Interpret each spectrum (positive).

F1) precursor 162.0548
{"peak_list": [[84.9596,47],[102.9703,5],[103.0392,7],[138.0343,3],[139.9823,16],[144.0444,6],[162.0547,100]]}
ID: Reads as metal adduct ion. RT 39 s.

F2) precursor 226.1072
{"peak_list": [[55.0546,9,"C4H7+"],[67.9900,4],[83.0492,5,"C5H7O+"],[83.8678,4],[90.9765,9],[101.0596,25,"C5H9O2+"],[126.0546,60,"C6H8NO2+"],[157.0610,5],[226.1074,100,"C11H16NO4+ precursor"]]}
ID: Ion formula probably C11H16NO4+. RT 48 s.
Ranked candidates for C11H15NO4 [M+H]+: 5-(3-hydroxy-2-methyl-4-oxo-1-pyridinyl)pentanoic acid, Cc1c(O)c(=O)ccn1CCCCC(=O)O (0.35); other (0.65)

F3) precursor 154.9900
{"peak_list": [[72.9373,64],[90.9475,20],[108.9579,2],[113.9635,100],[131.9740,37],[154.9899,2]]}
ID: Reads as inorganic or metal-containing ion. RT 49 s.

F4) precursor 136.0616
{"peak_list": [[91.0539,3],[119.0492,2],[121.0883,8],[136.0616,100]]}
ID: Ion formula probably C5H6N5+. This scan alone may not settle the call. RT 57 s.

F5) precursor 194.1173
{"peak_list": [[56.9712,1],[58.0655,23,"C3H8N+"],[91.0729,1],[107.0491,2],[126.1161,1],[135.0438,63,"C8H7O2+ loss of C3H9N"],[135.0813,1],[136.0470,3],[194.1172,100,"C11H16NO2+ precursor"]]}
ID: [M]+ of C11H16NO2; best candidate, uncertain: (4-carboxyphenyl)methyl-trimethylazanium, C[N+](C)(C)Cc1ccc(C(=O)O)cc1. RT 58 s.
Ranked candidates for C11H16NO2 [M]+: (4-carboxyphenyl)methyl-trimethylazanium, C[N+](C)(C)Cc1ccc(C(=O)O)cc1 (0.58); (3-carboxyphenyl)methyl-trimethylazanium, C[N+](C)(C)Cc1cccc(C(=O)O)c1 (0.06); other (0.36)

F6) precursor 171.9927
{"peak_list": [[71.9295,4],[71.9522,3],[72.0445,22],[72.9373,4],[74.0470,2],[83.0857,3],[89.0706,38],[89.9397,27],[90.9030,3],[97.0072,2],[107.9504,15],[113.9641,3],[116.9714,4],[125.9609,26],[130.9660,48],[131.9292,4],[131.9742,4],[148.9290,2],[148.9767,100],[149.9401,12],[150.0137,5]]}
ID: Reads as inorganic or metal-containing ion. RT 60 s.

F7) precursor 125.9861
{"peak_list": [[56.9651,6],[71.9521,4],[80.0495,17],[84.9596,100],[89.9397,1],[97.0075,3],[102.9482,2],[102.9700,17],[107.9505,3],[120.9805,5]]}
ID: Probably not a sample metabolite as such: calcium adduct ion, CaC3H4NO2+. RT 62 s.

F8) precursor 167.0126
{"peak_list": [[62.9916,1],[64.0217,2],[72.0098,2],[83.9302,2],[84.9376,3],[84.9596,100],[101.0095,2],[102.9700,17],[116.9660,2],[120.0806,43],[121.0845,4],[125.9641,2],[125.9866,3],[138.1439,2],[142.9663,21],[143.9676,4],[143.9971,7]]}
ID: Probably not a sample metabolite as such: calcium adduct ion, CaC5H7N2O2+. RT 62 s.

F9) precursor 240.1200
{"peak_list": [[55.0546,9,"C4H7+"],[70.9332,3],[86.0222,4],[101.0595,32,"C5H9O2+"],[140.0704,72,"C7H10NO2+"],[240.1229,100,"C12H18NO4+ precursor"]]}
ID: Likely formula C12H17NO4 ([M+H]+, ion C12H18NO4+). RT 65 s.

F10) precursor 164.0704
{"peak_list": [[62.0121,1],[63.0250,1],[65.9164,1],[79.0257,1],[122.0597,11,"C7H8NO+ loss of C2H2O"],[126.0850,1],[136.0756,1,"C8H10NO+ loss of CO"],[139.9827,1],[141.9778,1],[146.0601,4,"C9H8NO+ loss of H2O"],[164.0704,100,"C9H10NO2+ precursor"]]}
ID: Likely formula C9H9NO2 ([M+H]+, ion C9H10NO2+). RT 67 s.
Ranked candidates for C9H9NO2 [M+H]+: 7-Hydroxy-3,4-dihydrocarbostyril, O=C1CCc2ccc(O)cc2N1 (0.07); O=C1CCc2cc(O)ccc2N1 (0.03); O=C1CCc2cccc(O)c2N1 (0.03); other (0.87)

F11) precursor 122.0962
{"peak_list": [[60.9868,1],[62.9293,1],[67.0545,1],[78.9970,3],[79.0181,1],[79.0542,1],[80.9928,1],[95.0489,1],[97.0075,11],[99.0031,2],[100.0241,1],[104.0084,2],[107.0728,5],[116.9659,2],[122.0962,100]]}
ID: Ion formula probably C8H12N+. RT 67 s.

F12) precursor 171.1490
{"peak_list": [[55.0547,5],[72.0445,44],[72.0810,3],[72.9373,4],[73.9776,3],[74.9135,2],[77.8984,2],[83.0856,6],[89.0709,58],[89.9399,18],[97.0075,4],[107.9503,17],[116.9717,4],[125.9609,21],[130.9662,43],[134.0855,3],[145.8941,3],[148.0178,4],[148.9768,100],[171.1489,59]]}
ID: Ion formula probably C9H19N2O+. Some main peaks are unassigned, so the spectrum may be mixed. RT 68 s.

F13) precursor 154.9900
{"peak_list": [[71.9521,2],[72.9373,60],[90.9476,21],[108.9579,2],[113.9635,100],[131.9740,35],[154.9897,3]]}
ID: Reads as inorganic or metal-containing ion. RT 71 s.

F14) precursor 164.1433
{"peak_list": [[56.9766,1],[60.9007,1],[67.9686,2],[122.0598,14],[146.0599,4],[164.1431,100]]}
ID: Ion formula probably C11H18N+. This scan alone may not settle the call. RT 74 s.

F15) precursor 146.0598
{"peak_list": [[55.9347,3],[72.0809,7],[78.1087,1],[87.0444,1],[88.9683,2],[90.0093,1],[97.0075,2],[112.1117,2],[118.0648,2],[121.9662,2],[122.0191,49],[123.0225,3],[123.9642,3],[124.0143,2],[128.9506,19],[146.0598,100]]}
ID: Ion formula C9H8NO+; adduct and structure open. This scan alone may not settle the call. RT 74 s.

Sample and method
Organism: Rattus
Acquired on: Q Exactive
Preparation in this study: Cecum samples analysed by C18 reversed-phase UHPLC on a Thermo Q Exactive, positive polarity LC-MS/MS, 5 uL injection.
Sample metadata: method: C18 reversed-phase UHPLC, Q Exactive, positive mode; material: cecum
Project: SEED - Rat Cecum
Accession: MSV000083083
